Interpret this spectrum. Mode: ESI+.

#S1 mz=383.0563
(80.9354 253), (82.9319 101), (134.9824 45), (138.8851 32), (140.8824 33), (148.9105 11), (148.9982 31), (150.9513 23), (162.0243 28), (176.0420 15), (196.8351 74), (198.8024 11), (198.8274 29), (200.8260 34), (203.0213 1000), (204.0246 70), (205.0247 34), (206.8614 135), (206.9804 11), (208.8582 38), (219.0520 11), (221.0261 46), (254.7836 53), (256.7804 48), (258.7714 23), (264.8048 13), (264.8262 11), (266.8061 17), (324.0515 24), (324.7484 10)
Reads as inorganic or metal-containing ion. Estimated probability 0.80. RT = 0.3 min

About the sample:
Species: Homo sapiens
MS platform: maXis 4G
Preparation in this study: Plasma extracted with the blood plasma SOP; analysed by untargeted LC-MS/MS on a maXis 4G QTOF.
Material: blood plasma
Clinical group: healthy
Title: Nobel twin study blood plasma
